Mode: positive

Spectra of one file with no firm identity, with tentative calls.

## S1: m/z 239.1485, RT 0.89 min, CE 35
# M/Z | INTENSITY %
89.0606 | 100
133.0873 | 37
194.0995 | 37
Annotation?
Tentatively pentaethylene glycol, OCCOCCOCCOCCOCCO (C10H22O6, [M+H]+). Estimated probability 0.54.
Annotated peaks: 89.0606 C4H9O2+ (loss of C6H14O4)
Possible structures for C10H22O6 [M+H]+ (probability): pentaethylene glycol, OCCOCCOCCOCCOCCO: 54%; something else: 46%

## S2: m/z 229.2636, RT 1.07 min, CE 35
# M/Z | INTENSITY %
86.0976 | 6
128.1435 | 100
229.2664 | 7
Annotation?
Likely formula C14H32N2 ([M+H]+, ion C14H33N2+). Estimated probability 0.86.
Annotated peaks: 128.1435 C8H18N+ (loss of C6H15N); 229.2664 C14H33N2+ precursor

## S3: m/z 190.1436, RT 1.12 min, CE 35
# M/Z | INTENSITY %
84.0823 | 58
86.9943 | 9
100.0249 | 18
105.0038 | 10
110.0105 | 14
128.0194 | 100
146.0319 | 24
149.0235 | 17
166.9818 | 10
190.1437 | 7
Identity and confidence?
Ion formula C9H20NO3+; adduct and structure open. Another ion of the same compound would help confirm this. Much of the strong signal is not assigned to this ion.

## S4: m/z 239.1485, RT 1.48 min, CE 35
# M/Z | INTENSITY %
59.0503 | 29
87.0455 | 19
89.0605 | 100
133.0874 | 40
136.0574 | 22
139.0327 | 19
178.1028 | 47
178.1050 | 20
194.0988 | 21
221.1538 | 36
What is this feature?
Likely formula C10H22O6 ([M+H]+, ion C10H23O6+).

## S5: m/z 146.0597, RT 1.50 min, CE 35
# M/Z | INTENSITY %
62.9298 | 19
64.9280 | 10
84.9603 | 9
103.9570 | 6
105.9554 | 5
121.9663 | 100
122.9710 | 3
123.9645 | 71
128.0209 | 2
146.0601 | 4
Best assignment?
Tentative composition C9H8NO+. This spectrum alone may not be enough to confirm it. Much of the strong signal is not assigned to this ion.

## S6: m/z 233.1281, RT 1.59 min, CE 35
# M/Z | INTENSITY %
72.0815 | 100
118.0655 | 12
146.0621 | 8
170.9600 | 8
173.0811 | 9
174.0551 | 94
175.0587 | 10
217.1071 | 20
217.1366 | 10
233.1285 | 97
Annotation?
Neutral losses: C3H9N to 174.0551. Low-mass fragments fit 118.0655 C8H8N+. No confident formula. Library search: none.

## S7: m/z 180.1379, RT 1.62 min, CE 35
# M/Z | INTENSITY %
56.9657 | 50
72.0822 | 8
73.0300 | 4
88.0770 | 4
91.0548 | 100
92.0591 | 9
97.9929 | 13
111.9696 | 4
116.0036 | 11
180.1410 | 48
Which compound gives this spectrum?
Tentative composition C11H18NO+. This spectrum alone may not be enough to confirm it. Estimated probability 0.84.
Annotated peaks: 91.0548 C7H7+ (loss of C4H11NO)

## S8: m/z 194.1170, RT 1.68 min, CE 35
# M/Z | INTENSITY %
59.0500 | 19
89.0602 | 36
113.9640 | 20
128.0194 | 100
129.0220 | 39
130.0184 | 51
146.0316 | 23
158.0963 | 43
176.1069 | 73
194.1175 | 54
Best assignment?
Tentative composition C11H16NO2+. Much of the strong signal is not assigned to this ion.

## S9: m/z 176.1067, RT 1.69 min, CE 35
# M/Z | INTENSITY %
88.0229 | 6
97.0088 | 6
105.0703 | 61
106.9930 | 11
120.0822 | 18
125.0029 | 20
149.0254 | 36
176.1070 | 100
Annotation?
Tentative composition C11H14NO+.

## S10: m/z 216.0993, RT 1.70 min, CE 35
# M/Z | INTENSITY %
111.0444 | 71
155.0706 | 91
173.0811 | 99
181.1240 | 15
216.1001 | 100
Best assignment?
Likely formula C11H15NO2 ([M+Na]+, ion C11H15NNaO2+). Estimated probability 0.83.
Annotated peaks: 111.0444 C6H7O2+ (loss of C5H8NNa); 155.0706 C9H10NNa+•; 173.0811 C9H12NNaO+•; 216.1001 C11H15NNaO2+ precursor

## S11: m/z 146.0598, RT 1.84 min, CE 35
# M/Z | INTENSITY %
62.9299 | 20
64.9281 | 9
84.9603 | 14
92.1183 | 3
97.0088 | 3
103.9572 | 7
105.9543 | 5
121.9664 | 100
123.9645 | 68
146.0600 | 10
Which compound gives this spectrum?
Tentative composition C9H8NO+. This spectrum alone may not be enough to confirm it. Much of the strong signal is not assigned to this ion.

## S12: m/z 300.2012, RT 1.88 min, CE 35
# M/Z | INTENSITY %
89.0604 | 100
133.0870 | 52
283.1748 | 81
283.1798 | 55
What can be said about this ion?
[M+NH4]+ of C12H26O7; a weak lead is Hexaethylene glycol, OCCOCCOCCOCCOCCOCCO or something close to it. Estimated probability 0.64.
Annotated peaks: 89.0604 C4H9O2+; 283.1748 C12H27O7+ (loss of NH3)
Possible structures for C12H26O7 [M+NH4]+ (probability): Hexaethylene glycol, OCCOCCOCCOCCOCCOCCO: 32%; something else: 68%

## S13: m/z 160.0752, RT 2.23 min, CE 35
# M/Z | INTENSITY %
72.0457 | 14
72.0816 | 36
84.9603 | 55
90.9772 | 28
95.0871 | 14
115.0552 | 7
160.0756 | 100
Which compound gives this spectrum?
Tentative composition C10H10NO+. Possibly formed in the source.

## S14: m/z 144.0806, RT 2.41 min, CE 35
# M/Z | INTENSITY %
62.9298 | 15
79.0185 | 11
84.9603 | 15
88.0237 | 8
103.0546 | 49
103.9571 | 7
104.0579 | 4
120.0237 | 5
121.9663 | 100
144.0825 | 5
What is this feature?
Reads as inorganic or metal-containing ion. Estimated probability 0.80.

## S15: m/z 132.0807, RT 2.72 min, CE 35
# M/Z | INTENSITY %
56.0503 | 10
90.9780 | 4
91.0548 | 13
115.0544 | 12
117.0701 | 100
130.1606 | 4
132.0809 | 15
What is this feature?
Ion formula C9H10N+; adduct and structure open.

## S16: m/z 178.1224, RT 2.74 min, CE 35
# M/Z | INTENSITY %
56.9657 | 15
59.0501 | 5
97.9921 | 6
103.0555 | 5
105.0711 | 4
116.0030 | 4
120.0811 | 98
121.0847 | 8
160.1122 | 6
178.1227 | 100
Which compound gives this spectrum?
Tentative composition C11H16NO+. This spectrum alone may not be enough to confirm it. Estimated probability 0.70.
Annotated peaks: 120.0811 C8H10N+ (loss of C3H6O); 160.1122 C11H14N+ (loss of H2O); 178.1227 C11H16NO+ precursor
Possible structures for C11H15NO [M+H]+ (probability): 5-methyl-2-phenylmorpholine, CC1COC(c2ccccc2)CN1: 44%; something else: 56%

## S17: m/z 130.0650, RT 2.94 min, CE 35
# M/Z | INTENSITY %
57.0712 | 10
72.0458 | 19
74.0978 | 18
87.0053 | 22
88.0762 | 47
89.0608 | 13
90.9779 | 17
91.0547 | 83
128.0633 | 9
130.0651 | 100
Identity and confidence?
Tentative composition C9H8N+.

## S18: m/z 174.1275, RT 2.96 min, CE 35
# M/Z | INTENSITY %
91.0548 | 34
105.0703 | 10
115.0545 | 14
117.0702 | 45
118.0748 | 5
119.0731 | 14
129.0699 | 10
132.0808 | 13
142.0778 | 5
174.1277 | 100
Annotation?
Likely formula C12H15N ([M+H]+, ion C12H16N+). Estimated probability 0.86.
Annotated peaks: 91.0548 C7H7+ (loss of C5H9N); 105.0703 C8H9+ (loss of C4H7N); 115.0545 C9H7+ (loss of C3H9N); 117.0702 C9H9+ (loss of C3H7N); 129.0699 C10H9+ (loss of C2H7N); 132.0808 C9H10N+ (loss of C3H6); 174.1277 C12H16N+ precursor

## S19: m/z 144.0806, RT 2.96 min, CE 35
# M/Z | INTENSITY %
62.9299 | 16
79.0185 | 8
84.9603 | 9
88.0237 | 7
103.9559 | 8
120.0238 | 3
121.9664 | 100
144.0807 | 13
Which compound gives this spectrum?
Reads as inorganic or metal-containing ion. Estimated probability 0.80.

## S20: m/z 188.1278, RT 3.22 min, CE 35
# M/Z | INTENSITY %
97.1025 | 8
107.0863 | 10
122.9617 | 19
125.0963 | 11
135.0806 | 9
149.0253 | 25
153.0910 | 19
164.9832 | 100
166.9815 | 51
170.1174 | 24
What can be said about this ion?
Ion formula C9H18NO3+; adduct and structure open. Much of the strong signal is not assigned to this ion.

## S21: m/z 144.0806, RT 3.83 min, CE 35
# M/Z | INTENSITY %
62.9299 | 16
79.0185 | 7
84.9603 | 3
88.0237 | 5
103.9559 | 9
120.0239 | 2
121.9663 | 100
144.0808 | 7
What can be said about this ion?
Tentative composition C10H10N+. Possibly formed in the source. Much of the strong signal is not assigned to this ion.

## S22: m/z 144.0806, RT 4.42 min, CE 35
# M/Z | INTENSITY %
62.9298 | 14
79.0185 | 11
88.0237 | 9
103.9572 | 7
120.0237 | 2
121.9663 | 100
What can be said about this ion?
Reads as inorganic or metal-containing ion. Estimated probability 0.80.

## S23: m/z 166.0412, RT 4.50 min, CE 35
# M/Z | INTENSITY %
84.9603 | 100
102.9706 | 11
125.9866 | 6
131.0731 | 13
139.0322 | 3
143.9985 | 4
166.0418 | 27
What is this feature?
Ion formula C9H9ClN+; adduct and structure open. Possibly formed in the source. Much of the strong signal is not assigned to this ion.

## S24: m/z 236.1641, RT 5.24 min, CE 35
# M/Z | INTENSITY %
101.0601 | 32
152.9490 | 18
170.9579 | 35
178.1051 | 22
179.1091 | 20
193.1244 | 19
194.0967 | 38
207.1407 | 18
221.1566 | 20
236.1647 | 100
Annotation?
Ion formula C14H22NO2+; adduct and structure open. Another ion of the same compound would help confirm this. Much of the strong signal is not assigned to this ion.

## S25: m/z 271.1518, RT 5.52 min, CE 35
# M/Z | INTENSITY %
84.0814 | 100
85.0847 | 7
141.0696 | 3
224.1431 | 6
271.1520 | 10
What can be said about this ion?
Likely formula C17H19NO2 ([M+H]+, ion C17H20NO2+). What was isolated is the M+1 isotope of that ion. Estimated probability 0.78.

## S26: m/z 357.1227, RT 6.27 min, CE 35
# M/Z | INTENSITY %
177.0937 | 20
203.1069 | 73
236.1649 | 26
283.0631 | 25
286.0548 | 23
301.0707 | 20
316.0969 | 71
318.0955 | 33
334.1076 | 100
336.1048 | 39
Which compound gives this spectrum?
Reads as metal adduct ion. Estimated probability 0.51.

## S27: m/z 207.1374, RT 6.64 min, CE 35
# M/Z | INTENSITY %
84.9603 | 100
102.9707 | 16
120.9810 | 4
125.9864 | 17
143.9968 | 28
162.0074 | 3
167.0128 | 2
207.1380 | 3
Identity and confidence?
Tentative composition C13H19O2+. This spectrum alone may not be enough to confirm it. Much of the strong signal is not assigned to this ion.

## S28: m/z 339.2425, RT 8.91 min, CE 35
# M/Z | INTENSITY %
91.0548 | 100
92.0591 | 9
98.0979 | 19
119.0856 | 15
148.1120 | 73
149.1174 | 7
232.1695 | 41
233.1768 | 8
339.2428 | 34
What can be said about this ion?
Likely formula C22H30N2O ([M+H]+, ion C22H31N2O+). Estimated probability 0.80.
Annotated peaks: 91.0548 C7H7+; 119.0856 C9H11+; 148.1120 C10H14N+ (loss of C12H17NO); 232.1695 C15H22NO+ (loss of C7H9N); 339.2428 C22H31N2O+ precursor
